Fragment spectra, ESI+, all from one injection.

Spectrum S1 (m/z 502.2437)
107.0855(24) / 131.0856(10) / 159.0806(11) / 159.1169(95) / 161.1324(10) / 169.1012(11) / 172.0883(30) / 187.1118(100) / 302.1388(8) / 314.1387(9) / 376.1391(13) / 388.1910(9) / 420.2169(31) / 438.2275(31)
Likely formula C27H35NO8 ([M+H]+, ion C27H36NO8+). RT 4.0 min.
Peaks:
- 438.2275 = C26H32NO5+ loss of CH2O2 + H2O
- 420.2169 = C26H30NO4+ loss of CH6O4
- 388.1910 = C25H26NO3+ loss of C2H10O5
- 376.1391 = C19H22NO7+ loss of C8H14O
- 314.1387 = C18H20NO4+ loss of C9H16O4
- 302.1388 = C17H20NO4+
- 187.1118 = C13H15O+
- 172.0883 = C12H12O+•
- 169.1012 = C13H13+
- 161.1324 = C12H17+
- 159.1169 = C12H15+
- 159.0806 = C11H11O+
- 131.0856 = C10H11+
- 107.0855 = C8H11+

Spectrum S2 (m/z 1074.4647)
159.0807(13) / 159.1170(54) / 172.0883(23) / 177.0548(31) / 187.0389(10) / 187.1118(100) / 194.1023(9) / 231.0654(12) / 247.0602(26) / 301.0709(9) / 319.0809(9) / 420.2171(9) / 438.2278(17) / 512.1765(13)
By mass alone: 159.1170 C12H15+. RT 3.9 min.

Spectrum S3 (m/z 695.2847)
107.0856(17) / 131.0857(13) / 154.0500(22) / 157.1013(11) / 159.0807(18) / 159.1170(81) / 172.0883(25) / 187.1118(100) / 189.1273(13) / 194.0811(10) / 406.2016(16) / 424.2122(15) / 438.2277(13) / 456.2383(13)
By mass alone: 159.1170 C12H15+, 157.1013 C12H13+, 154.0500 C7H8NO3+, 131.0857 C10H11+, 107.0856 C8H11+. RT 3.9 min.

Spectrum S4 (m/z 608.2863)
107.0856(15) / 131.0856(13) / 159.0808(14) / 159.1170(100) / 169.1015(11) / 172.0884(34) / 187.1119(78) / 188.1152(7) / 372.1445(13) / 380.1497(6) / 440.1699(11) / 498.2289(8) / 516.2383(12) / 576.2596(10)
Tentative formulas, best first: C34H42NO9+ 0.75. If C34H42NO9+: assigned ions: 576.2596 C33H38NO8+, 516.2383 C31H34NO6+, 498.2289 C31H32NO5+, 440.1699 C24H26NO7+, 380.1497 C22H22NO5+, 372.1445 C20H22NO6+, 187.1119 C13H15O+, 169.1015 C13H13+, 159.1170 C12H15+, 159.0808 C11H11O+, 131.0856 C10H11+, 107.0856 C8H11+. RT 3.9 min.

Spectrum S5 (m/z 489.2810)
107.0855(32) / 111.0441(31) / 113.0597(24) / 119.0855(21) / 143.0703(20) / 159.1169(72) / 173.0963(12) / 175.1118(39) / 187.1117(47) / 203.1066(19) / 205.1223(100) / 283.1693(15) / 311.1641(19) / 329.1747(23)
By mass alone: 159.1169 C12H15+, 143.0703 C7H11O3+, 119.0855 C9H11+, 107.0855 C8H11+. Tentative formulas, best first: C23H41N2O9+ 0.34. RT 3.8 min.

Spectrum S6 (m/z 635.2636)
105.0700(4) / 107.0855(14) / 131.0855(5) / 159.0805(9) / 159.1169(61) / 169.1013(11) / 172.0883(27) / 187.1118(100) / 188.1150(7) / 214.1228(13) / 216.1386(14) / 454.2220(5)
By mass alone: 169.1013 C13H13+, 159.1169 C12H15+, 107.0855 C8H11+. Tentative formulas, best first: C31H43N2O10S+ 0.09. RT 3.8 min.

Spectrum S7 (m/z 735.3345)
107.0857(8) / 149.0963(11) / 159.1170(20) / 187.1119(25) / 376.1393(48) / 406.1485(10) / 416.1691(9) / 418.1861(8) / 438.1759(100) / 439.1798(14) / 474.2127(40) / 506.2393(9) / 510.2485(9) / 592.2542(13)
By mass alone: 159.1170 C12H15+, 149.0963 C10H13O+, 107.0857 C8H11+. Tentative formulas, best first: C36H51N2O14+ 0.10. RT 4.0 min.

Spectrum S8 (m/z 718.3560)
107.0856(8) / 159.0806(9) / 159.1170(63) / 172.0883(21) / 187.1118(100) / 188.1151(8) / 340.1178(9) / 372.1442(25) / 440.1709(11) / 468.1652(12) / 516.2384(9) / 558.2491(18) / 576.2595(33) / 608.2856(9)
By mass alone: 159.1170 C12H15+, 107.0856 C8H11+. RT 4.0 min.

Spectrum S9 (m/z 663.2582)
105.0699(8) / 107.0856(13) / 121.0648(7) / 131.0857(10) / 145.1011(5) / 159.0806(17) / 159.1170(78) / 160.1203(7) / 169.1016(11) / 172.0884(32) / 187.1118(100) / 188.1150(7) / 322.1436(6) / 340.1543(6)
By mass alone: 169.1016 C13H13+, 159.1170 C12H15+, 145.1011 C11H13+, 131.0857 C10H11+, 121.0648 C8H9O+, 107.0856 C8H11+, 105.0699 C8H9+. RT 3.9 min.

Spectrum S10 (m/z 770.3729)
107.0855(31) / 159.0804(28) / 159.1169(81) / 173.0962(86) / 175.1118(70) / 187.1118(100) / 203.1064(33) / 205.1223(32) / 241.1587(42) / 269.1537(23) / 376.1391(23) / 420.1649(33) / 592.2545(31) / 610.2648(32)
By mass alone: 159.1169 C12H15+, 107.0855 C8H11+. RT 4.1 min.

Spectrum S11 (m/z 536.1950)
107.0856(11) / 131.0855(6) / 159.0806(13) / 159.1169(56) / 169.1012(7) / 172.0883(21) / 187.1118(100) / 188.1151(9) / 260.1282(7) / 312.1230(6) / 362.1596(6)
By mass alone: 169.1012 C13H13+, 159.1169 C12H15+, 131.0855 C10H11+, 107.0856 C8H11+. RT 3.8 min.

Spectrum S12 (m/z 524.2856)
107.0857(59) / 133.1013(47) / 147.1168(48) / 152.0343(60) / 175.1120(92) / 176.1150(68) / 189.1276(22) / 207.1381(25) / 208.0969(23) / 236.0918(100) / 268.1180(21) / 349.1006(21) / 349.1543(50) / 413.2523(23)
Ion formula probably C27H42NO9+. RT 3.9 min.
Peaks:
- 413.2523 = C22H37O7+ loss of C5H5NO2
- 268.1180 = C13H18NO5+
- 236.0918 = C12H14NO4+
- 208.0969 = C11H14NO3+
- 207.1381 = C13H19O2+
- 189.1276 = C13H17O+
- 175.1120 = C12H15O+
- 152.0343 = C7H6NO3+
- 147.1168 = C11H15+
- 133.1013 = C10H13+
- 107.0857 = C8H11+

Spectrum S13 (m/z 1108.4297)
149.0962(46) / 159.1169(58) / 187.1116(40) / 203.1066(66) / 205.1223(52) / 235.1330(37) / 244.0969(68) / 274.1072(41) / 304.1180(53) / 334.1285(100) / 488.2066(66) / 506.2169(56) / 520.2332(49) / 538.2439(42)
By mass alone: 159.1169 C12H15+, 149.0962 C10H13O+. RT 4.0 min.

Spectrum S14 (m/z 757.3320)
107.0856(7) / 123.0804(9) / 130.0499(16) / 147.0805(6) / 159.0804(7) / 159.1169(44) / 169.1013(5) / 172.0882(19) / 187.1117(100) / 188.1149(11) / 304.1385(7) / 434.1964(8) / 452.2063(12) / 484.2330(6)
By mass alone: 169.1013 C13H13+, 159.1169 C12H15+, 130.0499 C5H8NO3+, 107.0856 C8H11+. RT 4.0 min.

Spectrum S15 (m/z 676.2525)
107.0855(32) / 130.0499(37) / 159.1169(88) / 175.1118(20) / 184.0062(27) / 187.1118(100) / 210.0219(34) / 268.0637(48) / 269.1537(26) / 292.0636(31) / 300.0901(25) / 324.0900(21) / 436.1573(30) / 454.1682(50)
By mass alone: 159.1169 C12H15+, 130.0499 C5H8NO3+, 107.0855 C8H11+. RT 4.0 min.

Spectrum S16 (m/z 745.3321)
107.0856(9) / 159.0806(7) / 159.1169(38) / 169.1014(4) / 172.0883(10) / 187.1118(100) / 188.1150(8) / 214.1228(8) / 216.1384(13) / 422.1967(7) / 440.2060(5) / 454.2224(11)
By mass alone: 159.1169 C12H15+, 107.0856 C8H11+. Tentative formulas, best first: C42H53N2O6S2+ 0.19. RT 3.9 min.

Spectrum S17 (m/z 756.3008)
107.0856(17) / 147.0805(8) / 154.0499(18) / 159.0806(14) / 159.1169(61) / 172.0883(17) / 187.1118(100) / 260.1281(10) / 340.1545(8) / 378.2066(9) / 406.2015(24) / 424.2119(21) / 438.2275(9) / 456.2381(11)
By mass alone: 159.1169 C12H15+, 154.0499 C7H8NO3+, 107.0856 C8H11+. Tentative formulas, best first: C42H46NO12+ 0.47. RT 3.9 min.

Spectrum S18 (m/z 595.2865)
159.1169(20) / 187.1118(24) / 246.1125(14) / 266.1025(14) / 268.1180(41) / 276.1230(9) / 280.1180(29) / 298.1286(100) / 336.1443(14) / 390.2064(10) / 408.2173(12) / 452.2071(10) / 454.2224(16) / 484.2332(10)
Likely formula C29H42N2O11 ([M+H]+, ion C29H43N2O11+). RT 3.8 min.
Peaks:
- 484.2332 = C27H34NO7+ loss of C2H9NO4
- 454.2224 = C26H32NO6+ loss of C3H11NO5
- 452.2071 = C26H30NO6+ loss of C3H13NO5
- 336.1443 = C17H22NO6+
- 298.1286 = C14H20NO6+
- 280.1180 = C14H18NO5+
- 276.1230 = C15H18NO4+
- 268.1180 = C13H18NO5+
- 266.1025 = C13H16NO5+
- 246.1125 = C14H16NO3+
- 187.1118 = C13H15O+
- 159.1169 = C12H15+

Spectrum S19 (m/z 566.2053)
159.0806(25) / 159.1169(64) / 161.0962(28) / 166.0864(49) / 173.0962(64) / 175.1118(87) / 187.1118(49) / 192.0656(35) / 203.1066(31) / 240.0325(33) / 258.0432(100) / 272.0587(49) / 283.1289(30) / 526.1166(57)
By mass alone: 159.1169 C12H15+. RT 3.9 min.

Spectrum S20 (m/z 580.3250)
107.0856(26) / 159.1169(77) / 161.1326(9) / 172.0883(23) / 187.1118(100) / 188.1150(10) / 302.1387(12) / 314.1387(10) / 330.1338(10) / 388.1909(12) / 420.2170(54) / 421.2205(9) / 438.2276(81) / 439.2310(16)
By mass alone: 161.1326 C12H17+, 159.1169 C12H15+, 107.0856 C8H11+. RT 4.1 min.

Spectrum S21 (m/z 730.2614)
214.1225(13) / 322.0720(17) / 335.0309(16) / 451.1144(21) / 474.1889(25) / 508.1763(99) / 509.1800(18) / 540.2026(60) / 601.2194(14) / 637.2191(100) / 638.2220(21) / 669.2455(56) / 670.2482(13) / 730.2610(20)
Losses from the precursor: C5H7NO3 to 601.2194. RT 4.0 min.

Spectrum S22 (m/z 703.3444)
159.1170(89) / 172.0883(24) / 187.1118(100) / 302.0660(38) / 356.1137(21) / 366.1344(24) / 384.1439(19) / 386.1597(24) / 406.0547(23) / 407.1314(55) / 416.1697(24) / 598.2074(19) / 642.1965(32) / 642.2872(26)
By mass alone: 159.1170 C12H15+. RT 3.9 min.

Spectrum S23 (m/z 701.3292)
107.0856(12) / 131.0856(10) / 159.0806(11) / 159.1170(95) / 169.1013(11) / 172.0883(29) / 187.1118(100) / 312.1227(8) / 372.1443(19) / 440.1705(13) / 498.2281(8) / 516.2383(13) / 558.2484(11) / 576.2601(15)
By mass alone: 169.1013 C13H13+, 159.1170 C12H15+, 131.0856 C10H11+, 107.0856 C8H11+. RT 3.9 min.

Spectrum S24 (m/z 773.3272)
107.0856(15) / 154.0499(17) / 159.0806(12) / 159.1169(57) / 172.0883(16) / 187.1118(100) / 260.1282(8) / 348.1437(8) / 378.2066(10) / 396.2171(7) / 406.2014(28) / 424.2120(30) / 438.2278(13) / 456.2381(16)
By mass alone: 159.1169 C12H15+, 154.0499 C7H8NO3+, 107.0856 C8H11+. RT 3.9 min.

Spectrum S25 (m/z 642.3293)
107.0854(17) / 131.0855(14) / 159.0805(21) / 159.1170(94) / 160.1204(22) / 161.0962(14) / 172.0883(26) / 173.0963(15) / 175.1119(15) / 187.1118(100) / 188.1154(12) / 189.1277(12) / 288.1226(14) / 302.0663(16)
By mass alone: 159.1170 C12H15+, 131.0855 C10H11+, 107.0854 C8H11+. RT 3.9 min.

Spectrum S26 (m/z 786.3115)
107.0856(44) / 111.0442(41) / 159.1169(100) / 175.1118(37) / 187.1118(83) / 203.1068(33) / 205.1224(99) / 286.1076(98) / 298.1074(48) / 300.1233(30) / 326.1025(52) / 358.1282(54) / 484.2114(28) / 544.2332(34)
By mass alone: 159.1169 C12H15+, 111.0442 C6H7O2+, 107.0856 C8H11+. RT 4.0 min.

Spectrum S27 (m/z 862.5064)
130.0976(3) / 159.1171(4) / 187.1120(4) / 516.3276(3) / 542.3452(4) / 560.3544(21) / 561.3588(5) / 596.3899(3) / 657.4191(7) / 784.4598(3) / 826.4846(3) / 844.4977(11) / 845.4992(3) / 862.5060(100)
Losses from the precursor: H2O to 844.4977, 2 H2O to 826.4846, C6H6 to 784.4598. By mass alone: 159.1171 C12H15+. RT 4.0 min.

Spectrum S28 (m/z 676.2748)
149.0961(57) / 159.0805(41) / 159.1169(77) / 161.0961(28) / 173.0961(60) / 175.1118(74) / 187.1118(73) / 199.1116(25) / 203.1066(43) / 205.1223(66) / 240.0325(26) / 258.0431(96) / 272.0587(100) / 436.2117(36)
By mass alone: 159.1169 C12H15+, 149.0961 C10H13O+. RT 3.9 min.

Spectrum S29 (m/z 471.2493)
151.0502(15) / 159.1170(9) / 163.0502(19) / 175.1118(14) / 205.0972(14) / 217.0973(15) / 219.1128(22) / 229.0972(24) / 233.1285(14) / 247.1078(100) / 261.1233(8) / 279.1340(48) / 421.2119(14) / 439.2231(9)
Tentative formulas, best first: C26H35N2O6+ 0.84. If right, neutral C26H34N2O6, [M+H]+. If C26H35N2O6+: fragments: 439.2231 C25H31N2O5+, 421.2119 C25H29N2O4+, 279.1340 C14H19N2O4+, 261.1233 C14H17N2O3+, 247.1078 C13H15N2O3+, 233.1285 C13H17N2O2+, 229.0972 C13H13N2O2+, 219.1128 C12H15N2O2+, 217.0973 C12H13N2O2+, 205.0972 C11H13N2O2+, 175.1118 C12H15O+, 163.0502 C8H7N2O2+, 159.1170 C12H15+, 151.0502 C7H7N2O2+. RT 4.0 min.

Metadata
Species: Streptomyces sp.
Instrument: Q Exactive
Sample metadata: extract: methanol; method: C18 reversed phase, positive mode DDA, Q Exactive; time: 14 days; medium: ISP-2 agar; material: culture extract
Dataset: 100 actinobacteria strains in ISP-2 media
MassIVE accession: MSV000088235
